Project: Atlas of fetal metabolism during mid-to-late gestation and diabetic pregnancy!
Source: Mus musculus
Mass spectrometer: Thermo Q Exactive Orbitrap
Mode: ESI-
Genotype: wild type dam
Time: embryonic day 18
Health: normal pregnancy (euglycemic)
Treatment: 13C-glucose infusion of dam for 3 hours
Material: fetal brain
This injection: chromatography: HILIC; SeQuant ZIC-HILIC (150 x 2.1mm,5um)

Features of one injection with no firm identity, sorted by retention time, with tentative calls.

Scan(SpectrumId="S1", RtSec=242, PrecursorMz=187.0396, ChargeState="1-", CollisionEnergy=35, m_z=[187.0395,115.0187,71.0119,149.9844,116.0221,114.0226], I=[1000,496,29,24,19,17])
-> Candidate ion formulas, none certain: C11H7O3-, score 0.79. If right, neutral C11H8O3, [M-H]-. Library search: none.

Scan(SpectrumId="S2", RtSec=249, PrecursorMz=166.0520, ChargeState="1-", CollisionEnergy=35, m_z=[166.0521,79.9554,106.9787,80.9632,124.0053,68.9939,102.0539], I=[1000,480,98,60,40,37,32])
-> Likely inorganic or metal-containing ion. This scan alone may not settle the call. Estimated probability 0.78. The spectrum may be mixed.

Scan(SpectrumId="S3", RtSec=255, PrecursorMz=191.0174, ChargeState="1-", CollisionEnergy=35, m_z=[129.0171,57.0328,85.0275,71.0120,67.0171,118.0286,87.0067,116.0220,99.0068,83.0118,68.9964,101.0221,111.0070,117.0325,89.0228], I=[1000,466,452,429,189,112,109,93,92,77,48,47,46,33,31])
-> Composition C6H7O7-; not identified further. Some main peaks are unassigned, so the spectrum may be mixed.

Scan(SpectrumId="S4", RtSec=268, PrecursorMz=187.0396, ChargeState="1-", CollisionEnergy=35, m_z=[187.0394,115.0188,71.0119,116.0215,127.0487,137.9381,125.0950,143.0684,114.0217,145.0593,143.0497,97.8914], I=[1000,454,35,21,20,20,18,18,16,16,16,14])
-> Candidate ion formulas, none certain: C11H7O3-, score 0.59. If right, neutral C11H8O3, [M-H]-. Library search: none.

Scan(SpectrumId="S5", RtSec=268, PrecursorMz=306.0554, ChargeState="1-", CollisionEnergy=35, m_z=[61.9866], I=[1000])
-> Likely inorganic or metal-containing ion. This scan alone may not settle the call. Estimated probability 0.78.

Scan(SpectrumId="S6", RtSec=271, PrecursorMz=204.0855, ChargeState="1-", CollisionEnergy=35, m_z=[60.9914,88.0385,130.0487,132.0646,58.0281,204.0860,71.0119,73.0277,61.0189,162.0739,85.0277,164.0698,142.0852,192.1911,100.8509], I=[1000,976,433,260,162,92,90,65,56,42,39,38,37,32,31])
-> Tentative composition C8H14NO5-. The call may need more than this one scan. Some main peaks are unassigned, so the spectrum may be mixed.

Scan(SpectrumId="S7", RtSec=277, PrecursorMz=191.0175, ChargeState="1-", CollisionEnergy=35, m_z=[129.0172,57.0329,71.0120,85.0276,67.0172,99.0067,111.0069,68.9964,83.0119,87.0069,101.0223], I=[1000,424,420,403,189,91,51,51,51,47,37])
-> Composition C6H7O7-; not identified further. Some main peaks are unassigned, so the spectrum may be mixed.

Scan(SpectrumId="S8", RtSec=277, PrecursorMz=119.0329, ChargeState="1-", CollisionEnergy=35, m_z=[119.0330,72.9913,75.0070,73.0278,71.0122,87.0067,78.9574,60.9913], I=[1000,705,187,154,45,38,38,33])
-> Precursor loses CH2O2 to 73.0278, C2H6O to 72.9913. Formula: undetermined. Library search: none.

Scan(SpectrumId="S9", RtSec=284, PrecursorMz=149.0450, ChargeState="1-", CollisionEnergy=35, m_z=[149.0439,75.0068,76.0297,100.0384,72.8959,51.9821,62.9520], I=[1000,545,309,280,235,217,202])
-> Tentative composition C5H9O5-. This scan alone may not settle the call.

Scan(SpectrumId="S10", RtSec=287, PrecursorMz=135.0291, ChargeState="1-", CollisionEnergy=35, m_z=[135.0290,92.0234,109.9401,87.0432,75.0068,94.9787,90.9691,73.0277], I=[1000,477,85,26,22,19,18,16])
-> Composition C4H7O5-; not identified further. This ion alone may not settle the call.

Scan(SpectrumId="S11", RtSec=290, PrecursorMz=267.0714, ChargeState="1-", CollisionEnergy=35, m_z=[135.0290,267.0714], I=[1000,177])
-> Tentative composition C10H11N4O5-. Estimated probability 0.68.
Structure candidates for C10H12N4O5 [M-H]-, most likely first: Inosine, O=c1nc[nH]c2c1ncn2C1OC(CO)C(O)C1O (11%) | Allopurinol riboside, OCC1OC(n2ncc3c(O)ncnc32)C(O)C1O (6%) | other (83%)
Fragment ions: 135.0290 C4H7O5- (C6H4N4 lost) | 267.0714 C10H11N4O5- precursor

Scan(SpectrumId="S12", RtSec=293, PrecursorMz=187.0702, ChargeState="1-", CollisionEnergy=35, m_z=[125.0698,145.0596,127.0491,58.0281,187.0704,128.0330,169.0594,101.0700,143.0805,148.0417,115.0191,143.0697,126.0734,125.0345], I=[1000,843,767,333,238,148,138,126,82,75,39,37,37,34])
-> Precursor loses H2O to 169.0594, C2H2O to 145.0596, C2H4O2 to 127.0491, C5H7NO3 to 58.0281. Formula: undetermined. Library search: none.

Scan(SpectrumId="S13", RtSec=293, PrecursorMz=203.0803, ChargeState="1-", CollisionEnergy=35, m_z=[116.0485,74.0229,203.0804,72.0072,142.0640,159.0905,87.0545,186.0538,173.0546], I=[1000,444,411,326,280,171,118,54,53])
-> Tentative composition C11H11N2O2-. The call may need more than this one scan. Some main peaks are unassigned, so the spectrum may be mixed.

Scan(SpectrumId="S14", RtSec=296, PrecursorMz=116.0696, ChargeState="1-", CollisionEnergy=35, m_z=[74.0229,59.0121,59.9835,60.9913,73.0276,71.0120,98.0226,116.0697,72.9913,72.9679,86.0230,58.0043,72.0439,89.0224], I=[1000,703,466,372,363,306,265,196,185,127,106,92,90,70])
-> Precursor loses C3H6 to 74.0229, C2H7N to 71.0120. Formula: undetermined. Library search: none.

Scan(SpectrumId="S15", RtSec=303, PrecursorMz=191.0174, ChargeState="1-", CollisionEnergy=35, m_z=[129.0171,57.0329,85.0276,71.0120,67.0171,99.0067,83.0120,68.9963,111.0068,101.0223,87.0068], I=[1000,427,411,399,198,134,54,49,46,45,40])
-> Composition C6H7O7-; not identified further. Some main peaks are unassigned, so the spectrum may be mixed.

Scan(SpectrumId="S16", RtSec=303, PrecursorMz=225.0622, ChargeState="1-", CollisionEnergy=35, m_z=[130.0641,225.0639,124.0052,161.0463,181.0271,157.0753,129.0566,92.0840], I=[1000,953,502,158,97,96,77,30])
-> Composition C11H10N2NaO2-; not identified further. This ion alone may not settle the call.

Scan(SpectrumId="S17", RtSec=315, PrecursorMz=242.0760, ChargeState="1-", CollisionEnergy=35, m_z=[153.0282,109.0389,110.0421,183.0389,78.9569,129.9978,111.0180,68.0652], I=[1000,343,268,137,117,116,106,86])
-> Composition C9H12N3O5-; not identified further. Some main peaks are unassigned, so the spectrum may be mixed.

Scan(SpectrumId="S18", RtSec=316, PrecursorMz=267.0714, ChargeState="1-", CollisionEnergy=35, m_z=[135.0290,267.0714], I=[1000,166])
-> Tentatively Inosine, O=c1nc[nH]c2c1ncn2C1OC(CO)C(O)C1O or a related isomer (C10H12N4O5, [M-H]-). This scan alone may not settle the call. Estimated probability 0.54.
Structure candidates for C10H12N4O5 [M-H]-, most likely first: Inosine, O=c1nc[nH]c2c1ncn2C1OC(CO)C(O)C1O (43%) | Allopurinol riboside, OCC1OC(n2ncc3c(O)ncnc32)C(O)C1O (5%) | 2-(hydroxymethyl)-5-(7H-purin-6-yloxy)oxolane-3,4-diol, OCC1OC(Oc2ncnc3nc[nH]c23)C(O)C1O (4%) | 2-(hydroxymethyl)-5-(2-hydroxypurin-9-yl)oxolane-3,4-diol, O=c1nc2c(c[nH]1)ncn2C1OC(CO)C(O)C1O (3%) | other (45%)
Fragment ions: 135.0290 C4H7O5- (C6H4N4 lost) | 267.0714 C10H11N4O5- precursor

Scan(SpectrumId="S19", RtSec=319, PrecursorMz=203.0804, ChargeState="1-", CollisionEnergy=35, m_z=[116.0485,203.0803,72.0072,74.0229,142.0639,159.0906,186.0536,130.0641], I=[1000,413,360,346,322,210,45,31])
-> Tentative composition C11H11N2O2-. The call may need more than this one scan. Some main peaks are unassigned, so the spectrum may be mixed.
